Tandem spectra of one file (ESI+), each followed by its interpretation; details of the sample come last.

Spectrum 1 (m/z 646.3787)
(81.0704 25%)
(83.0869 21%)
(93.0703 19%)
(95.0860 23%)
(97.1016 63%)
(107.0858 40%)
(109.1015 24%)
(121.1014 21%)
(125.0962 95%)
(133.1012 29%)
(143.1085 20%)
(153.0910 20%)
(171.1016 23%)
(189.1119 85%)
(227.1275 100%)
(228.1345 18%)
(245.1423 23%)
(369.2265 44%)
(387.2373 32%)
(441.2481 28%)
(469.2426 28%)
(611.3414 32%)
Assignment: Ion formula probably C32H56NO12+. Another ion of the same compound would help confirm this. Retention 4.9 min.
Peak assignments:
81.0704: C6H9+
93.0703: C7H9+
95.0860: C7H11+
97.1016: C7H13+
107.0858: C8H11+
109.1015: C8H13+
133.1012: C10H13+
153.0910: C9H13O2+
171.1016: C9H15O3+
189.1119: C9H17O4+
227.1275: C12H19O4+
245.1423: C15H19NO2+•
369.2265: C20H33O6+
387.2373: C20H35O7+
441.2481: C23H37O8+
469.2426: C24H37O9+
611.3414: C32H51O11+ loss of H2O + NH3

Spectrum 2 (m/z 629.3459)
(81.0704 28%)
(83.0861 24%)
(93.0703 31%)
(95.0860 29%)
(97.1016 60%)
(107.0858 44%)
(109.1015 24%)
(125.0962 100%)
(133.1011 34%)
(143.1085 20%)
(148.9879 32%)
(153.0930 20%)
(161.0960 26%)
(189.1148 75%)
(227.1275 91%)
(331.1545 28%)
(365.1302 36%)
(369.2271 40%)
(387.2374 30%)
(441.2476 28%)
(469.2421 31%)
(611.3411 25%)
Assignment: Low-mass fragments fit 133.1011 C10H13+, 109.1015 C8H13+, 107.0858 C8H11+, 97.1016 C7H13+, 95.0860 C7H11+, 93.0703 C7H9+, 83.0861 C6H11+, 81.0704 C6H9+. Retention 4.9 min.

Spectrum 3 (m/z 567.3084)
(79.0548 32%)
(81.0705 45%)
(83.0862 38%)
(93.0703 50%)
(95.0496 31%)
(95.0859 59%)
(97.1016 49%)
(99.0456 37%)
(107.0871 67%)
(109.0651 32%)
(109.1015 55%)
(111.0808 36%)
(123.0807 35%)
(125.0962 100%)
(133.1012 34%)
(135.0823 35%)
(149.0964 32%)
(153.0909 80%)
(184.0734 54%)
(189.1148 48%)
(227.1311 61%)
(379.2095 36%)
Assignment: Low-mass fragments fit 149.0964 C10H13O+, 133.1012 C10H13+, 111.0808 C7H11O+, 109.1015 C8H13+, 109.0651 C7H9O+, 97.1016 C7H13+, 95.0859 C7H11+, 95.0496 C6H7O+, 93.0703 C7H9+, 83.0862 C6H11+, 81.0705 C6H9+, 79.0548 C6H7+. Retention 4.9 min.

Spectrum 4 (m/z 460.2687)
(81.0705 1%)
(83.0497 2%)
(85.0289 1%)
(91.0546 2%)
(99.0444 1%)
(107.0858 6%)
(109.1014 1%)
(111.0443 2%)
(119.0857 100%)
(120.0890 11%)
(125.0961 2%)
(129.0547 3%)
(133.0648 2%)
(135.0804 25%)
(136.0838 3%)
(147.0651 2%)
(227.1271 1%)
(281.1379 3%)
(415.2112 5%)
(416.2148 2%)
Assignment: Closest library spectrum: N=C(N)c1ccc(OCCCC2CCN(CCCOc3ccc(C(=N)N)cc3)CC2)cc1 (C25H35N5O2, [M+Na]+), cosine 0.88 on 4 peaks; too weak to name it. Low-mass fragments fit 119.0857 C9H11+, 107.0858 C8H11+. Retention 4.9 min.

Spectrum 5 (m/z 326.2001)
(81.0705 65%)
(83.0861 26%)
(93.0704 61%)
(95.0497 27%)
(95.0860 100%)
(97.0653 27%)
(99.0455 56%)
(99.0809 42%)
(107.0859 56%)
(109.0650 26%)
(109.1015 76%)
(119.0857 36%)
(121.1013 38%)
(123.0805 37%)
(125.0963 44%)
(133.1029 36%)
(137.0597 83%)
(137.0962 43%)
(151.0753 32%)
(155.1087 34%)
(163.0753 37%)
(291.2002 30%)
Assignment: Formula candidates: C14H32NO5S+ (82% of fragment height). Low-mass fragments fit 137.0962 C9H13O+, 119.0857 C9H11+, 109.1015 C8H13+, 109.0650 C7H9O+, 107.0859 C8H11+, 99.0809 C6H11O+, 97.0653 C6H9O+, 95.0860 C7H11+, 95.0497 C6H7O+, 93.0704 C7H9+, 83.0861 C6H11+, 81.0705 C6H9+. Retention 4.9 min.

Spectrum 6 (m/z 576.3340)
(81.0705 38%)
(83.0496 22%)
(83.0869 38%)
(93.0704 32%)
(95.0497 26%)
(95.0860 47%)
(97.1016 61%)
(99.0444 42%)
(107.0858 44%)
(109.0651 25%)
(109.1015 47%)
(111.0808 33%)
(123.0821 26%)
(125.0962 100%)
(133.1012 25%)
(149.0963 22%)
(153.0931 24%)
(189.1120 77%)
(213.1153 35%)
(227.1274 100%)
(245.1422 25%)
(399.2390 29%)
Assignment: Low-mass fragments fit 149.0963 C10H13O+, 133.1012 C10H13+, 111.0808 C7H11O+, 109.1015 C8H13+, 109.0651 C7H9O+, 107.0858 C8H11+, 99.0444 C5H7O2+, 97.1016 C7H13+, 95.0860 C7H11+, 95.0497 C6H7O+, 93.0704 C7H9+, 83.0496 C5H7O+, 81.0705 C6H9+. Retention 4.9 min.

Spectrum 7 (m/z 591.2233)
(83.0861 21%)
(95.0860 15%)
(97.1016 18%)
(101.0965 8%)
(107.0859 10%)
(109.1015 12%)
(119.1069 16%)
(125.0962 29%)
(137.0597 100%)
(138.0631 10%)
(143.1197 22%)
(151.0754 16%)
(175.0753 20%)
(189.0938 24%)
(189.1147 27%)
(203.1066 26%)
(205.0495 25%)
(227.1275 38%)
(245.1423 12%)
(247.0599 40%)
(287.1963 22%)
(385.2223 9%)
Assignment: Low-mass fragments fit 119.1069 C6H15O2+, 109.1015 C8H13+, 107.0859 C8H11+, 101.0965 C6H13O+, 97.1016 C7H13+, 95.0860 C7H11+, 83.0861 C6H11+. Retention 4.9 min.

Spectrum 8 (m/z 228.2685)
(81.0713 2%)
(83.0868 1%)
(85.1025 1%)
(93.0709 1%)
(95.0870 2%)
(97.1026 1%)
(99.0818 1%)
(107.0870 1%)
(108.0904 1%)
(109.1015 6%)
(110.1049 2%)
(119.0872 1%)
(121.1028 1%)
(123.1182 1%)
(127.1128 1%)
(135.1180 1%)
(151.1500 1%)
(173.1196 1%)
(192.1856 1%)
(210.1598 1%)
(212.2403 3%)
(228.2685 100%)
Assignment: Ion formula probably C15H34N+. A better scan would help confirm this. Retention 4.9 min.

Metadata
Organism or sample type: Homo sapiens
Instrument: Q Exactive
Preparation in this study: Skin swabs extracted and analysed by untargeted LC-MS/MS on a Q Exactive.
Sample: material: skin swab
Title: MS Person Group 2
